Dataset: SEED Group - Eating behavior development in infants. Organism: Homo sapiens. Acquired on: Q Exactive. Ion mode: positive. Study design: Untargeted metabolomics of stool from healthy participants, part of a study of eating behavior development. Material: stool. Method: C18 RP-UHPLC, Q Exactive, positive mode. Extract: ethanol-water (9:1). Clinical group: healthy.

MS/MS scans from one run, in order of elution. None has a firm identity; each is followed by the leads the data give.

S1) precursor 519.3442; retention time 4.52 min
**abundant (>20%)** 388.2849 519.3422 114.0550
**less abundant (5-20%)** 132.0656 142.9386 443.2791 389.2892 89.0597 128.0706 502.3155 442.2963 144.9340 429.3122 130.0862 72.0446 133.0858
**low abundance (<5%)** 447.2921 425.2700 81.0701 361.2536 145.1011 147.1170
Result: Tentative composition C29H47N2O6+. A better scan would help confirm this.
Assigned peaks: 519.3422 precursor; 502.3155 C29H44NO6+ (loss of NH3); 443.2791 C27H39O5+ (loss of C2H8N2O); 442.2963 C27H40NO4+ (loss of C2H7NO2); 429.3122 C26H41N2O3+ (loss of C3H6O3); 425.2700 C27H37O4+ (loss of C2H10N2O2); 388.2849 C24H38NO3+ (loss of C5H9NO3); 361.2536 C26H33O+ (loss of C3H14N2O5); 132.0656 C5H10NO3+; 130.0862 C6H12NO2+; 128.0706 C6H10NO2+; 114.0550 C5H8NO2+; 81.0701 C6H9+; 72.0446 C3H6NO+

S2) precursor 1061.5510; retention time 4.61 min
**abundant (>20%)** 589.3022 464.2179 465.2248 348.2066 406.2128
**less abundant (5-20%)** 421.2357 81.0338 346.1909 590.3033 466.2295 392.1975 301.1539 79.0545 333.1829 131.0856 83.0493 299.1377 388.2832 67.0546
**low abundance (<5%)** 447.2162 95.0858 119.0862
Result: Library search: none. No confident formula. Low-mass fragments fit 131.0856 C10H11+, 83.0493 C5H7O+, 81.0338 C5H5O+, 79.0545 C6H7+, 67.0546 C5H7+.

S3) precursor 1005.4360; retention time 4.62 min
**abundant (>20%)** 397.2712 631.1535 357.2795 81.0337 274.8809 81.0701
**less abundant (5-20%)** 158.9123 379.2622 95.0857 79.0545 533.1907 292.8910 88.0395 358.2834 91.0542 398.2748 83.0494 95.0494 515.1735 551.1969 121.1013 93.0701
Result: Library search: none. No confident formula. Low-mass fragments fit 121.1013 C9H13+, 95.0857 C7H11+, 95.0494 C6H7O+, 93.0701 C7H9+, 91.0542 C7H7+, 88.0395 C3H6NO2+, 83.0494 C5H7O+, 81.0701 C6H9+, 81.0337 C5H5O+, 79.0545 C6H7+.

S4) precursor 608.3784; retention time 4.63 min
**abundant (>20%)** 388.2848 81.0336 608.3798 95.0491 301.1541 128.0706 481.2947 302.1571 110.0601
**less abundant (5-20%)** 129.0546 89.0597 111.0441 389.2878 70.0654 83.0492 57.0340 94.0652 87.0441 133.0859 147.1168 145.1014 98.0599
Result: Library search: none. No confident formula. Low-mass fragments fit 147.1168 C11H15+, 145.1014 C11H13+, 129.0546 C6H9O3+, 128.0706 C6H10NO2+, 111.0441 C6H7O2+, 110.0601 C6H8NO+, 98.0599 C5H8NO+, 95.0491 C6H7O+, 94.0652 C6H8N+, 89.0597 C4H9O2+, 87.0441 C4H7O2+, 83.0492 C5H7O+, 81.0336 C5H5O+, 70.0654 C4H8N+, 57.0340 C3H5O+.

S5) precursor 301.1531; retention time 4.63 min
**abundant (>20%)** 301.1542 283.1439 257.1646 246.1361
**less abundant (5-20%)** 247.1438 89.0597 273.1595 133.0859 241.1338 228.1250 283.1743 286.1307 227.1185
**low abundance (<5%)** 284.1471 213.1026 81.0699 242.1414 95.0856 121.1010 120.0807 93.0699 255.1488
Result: C17H21N2O3+; most likely C17H20N2O3 as [M+H]+. No structure assigned.
Assigned peaks: 301.1542 precursor; 283.1439 C17H19N2O2+ (loss of H2O); 273.1595 C16H21N2O2+ (loss of CO); 257.1646 C16H21N2O+ (loss of CO2); 255.1488 C16H19N2O+ (loss of CH2O2); 247.1438 C14H19N2O2+ (loss of C3H2O); 246.1361 C14H18N2O2+•; 241.1338 C15H17N2O+ (loss of C2H4O2); 227.1185 C14H15N2O+ (loss of C3H6O2); 213.1026 C13H13N2O+ (loss of C4H8O2); 121.1010 C9H13+ (loss of C8H8N2O3); 120.0807 C8H10N+ (loss of C9H11NO3); 95.0856 C7H11+; 93.0699 C7H9+; 81.0699 C6H9+
Possible structures for C17H20N2O3 [M+H]+ (probability): C=CC1=C(C)C(=O)NC1=Cc1[nH]c(C)c(CCC(=O)O)c1C: 0.16; none of these: 0.84

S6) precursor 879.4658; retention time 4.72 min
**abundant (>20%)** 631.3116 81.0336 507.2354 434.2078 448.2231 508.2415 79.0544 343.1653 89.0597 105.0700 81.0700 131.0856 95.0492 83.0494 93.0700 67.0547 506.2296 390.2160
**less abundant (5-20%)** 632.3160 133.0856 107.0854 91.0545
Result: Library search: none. No confident formula. Low-mass fragments fit 131.0856 C10H11+, 107.0854 C8H11+, 105.0700 C8H9+, 95.0492 C6H7O+, 93.0700 C7H9+, 91.0545 C7H7+, 89.0597 C4H9O2+, 83.0494 C5H7O+, 81.0700 C6H9+, 81.0336 C5H5O+, 79.0544 C6H7+, 67.0547 C5H7+. Possible markers: 91.0545 (benzyl or tropylium), 89.0597 (polyethylene glycol unit).

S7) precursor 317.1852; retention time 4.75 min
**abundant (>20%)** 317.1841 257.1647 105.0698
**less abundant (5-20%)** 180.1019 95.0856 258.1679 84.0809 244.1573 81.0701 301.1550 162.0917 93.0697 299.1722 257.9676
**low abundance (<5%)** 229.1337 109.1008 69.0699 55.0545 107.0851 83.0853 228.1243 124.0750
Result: Tentative composition C18H25N2O3+.
Assigned peaks: 317.1841 precursor; 301.1550 C17H21N2O3+ (loss of CH4); 257.1647 C16H21N2O+ (loss of C2H4O2); 229.1337 C14H17N2O+ (loss of C4H8O2); 180.1019 C10H14NO2+ (loss of C8H11NO); 162.0917 C10H12NO+ (loss of C8H13NO2); 124.0750 C7H10NO+ (loss of C11H15NO2); 109.1008 C8H13+; 107.0851 C8H11+; 105.0698 C8H9+; 95.0856 C7H11+; 93.0697 C7H9+; 84.0809 C5H10N+; 83.0853 C6H11+; 81.0701 C6H9+; 69.0699 C5H9+; 55.0545 C4H7+

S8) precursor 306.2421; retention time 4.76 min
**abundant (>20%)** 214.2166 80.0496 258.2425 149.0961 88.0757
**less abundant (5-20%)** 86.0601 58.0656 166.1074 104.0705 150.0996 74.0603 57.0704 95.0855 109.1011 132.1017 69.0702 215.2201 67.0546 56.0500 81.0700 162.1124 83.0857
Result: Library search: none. Candidate ion formulas, none certain: C19H32NO2+ (88% of fragment height). Under C19H32NO2+: fragment formulas: 214.2166 C13H28NO+, 149.0961 C10H13O+, 109.1011 C8H13+, 95.0855 C7H11+, 83.0857 C6H11+, 81.0700 C6H9+, 69.0702 C5H9+, 67.0546 C5H7+, 57.0704 C4H9+.

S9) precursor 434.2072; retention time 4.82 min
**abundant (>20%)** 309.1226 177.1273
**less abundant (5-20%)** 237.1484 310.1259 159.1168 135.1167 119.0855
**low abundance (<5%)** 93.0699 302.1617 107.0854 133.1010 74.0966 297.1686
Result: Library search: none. Candidate ion formulas, none certain: C25H28N3O4+ (94% of fragment height). Top candidate: [M+H]+ of C25H27N3O4. Under C25H28N3O4+: peaks explained: 309.1226 C18H17N2O3+, 237.1484 C14H21O3+, 177.1273 C12H17O+, 159.1168 C12H15+, 135.1167 C10H15+, 119.0855 C9H11+, 93.0699 C7H9+.

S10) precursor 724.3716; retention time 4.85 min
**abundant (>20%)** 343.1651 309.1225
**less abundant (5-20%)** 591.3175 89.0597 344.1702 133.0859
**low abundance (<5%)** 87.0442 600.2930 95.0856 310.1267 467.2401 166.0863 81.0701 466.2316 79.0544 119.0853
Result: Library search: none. No confident formula. Low-mass fragments fit 89.0597 C4H9O2+.

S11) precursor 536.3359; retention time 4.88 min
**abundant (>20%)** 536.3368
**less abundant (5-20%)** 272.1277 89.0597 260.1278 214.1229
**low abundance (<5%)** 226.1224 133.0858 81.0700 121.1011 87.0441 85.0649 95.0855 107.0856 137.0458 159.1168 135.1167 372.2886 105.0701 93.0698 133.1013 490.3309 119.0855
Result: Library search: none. Candidate ion formulas, none certain: C26H51NO8P+ (96% of fragment height). Losses from the precursor: CH2O2 to 490.3309. Low-mass fragments fit 159.1168 C12H15+, 137.0458 C5H5N4O+, 135.1167 C10H15+, 121.1011 C9H13+, 119.0855 C9H11+, 107.0856 C8H11+, 105.0701 C8H9+, 95.0855 C7H11+, 93.0698 C7H9+, 89.0597 C4H9O2+, 87.0441 C4H7O2+, 85.0649 C5H9O+, 81.0700 C6H9+. Possible markers: 89.0597 (polyethylene glycol unit).

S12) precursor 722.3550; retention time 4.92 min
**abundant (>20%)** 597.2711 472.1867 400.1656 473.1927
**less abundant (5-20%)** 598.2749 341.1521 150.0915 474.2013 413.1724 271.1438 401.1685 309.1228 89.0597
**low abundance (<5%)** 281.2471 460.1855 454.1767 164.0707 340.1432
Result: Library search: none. No confident formula. Low-mass fragments fit 150.0915 C9H12NO+, 89.0597 C4H9O2+.

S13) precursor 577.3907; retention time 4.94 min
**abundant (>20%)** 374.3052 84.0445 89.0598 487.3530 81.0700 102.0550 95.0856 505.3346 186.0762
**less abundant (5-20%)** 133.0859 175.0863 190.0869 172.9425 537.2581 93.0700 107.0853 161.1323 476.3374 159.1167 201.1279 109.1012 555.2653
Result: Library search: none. No confident formula. Low-mass fragments fit 161.1323 C12H17+, 159.1167 C12H15+, 109.1012 C8H13+, 107.0853 C8H11+, 102.0550 C4H8NO2+, 95.0856 C7H11+, 93.0700 C7H9+, 89.0598 C4H9O2+, 84.0445 C4H6NO+, 81.0700 C6H9+. Possible markers: 89.0598 (polyethylene glycol unit), 84.0445 (glutamate or glutamine fragment).

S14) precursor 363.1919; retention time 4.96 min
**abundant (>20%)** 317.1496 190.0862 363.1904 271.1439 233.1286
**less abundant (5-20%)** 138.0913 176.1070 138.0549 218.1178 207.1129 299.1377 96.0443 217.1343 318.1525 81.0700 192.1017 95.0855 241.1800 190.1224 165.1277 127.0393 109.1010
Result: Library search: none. Candidate ion formulas, none certain: C19H27N2O5+ (96% of fragment height). Losses from the precursor: C2H6O to 317.1496. Low-mass fragments fit 165.1277 C11H17O+, 138.0913 C8H12NO+, 138.0549 C7H8NO2+, 127.0393 C6H7O3+, 109.1010 C8H13+, 96.0443 C5H6NO+, 95.0855 C7H11+, 81.0700 C6H9+.

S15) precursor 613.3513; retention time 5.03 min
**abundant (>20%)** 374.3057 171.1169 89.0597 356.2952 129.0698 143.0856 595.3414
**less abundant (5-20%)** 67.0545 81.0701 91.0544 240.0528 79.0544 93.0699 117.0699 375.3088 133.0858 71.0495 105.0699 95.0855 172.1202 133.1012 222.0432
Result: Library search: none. Candidate ion formulas, none certain: C27H53N2O13+ (100% of fragment height). Losses from the precursor: H2O to 595.3414. Low-mass fragments fit 171.1169 C13H15+, 143.0856 C11H11+, 129.0698 C10H9+, 117.0699 C9H9+, 105.0699 C8H9+, 95.0855 C7H11+, 93.0699 C7H9+, 91.0544 C7H7+, 89.0597 C4H9O2+, 81.0701 C6H9+, 79.0544 C6H7+, 71.0495 C4H7O+, 67.0545 C5H7+. Possible markers: 91.0544 (benzyl or tropylium), 89.0597 (polyethylene glycol unit).
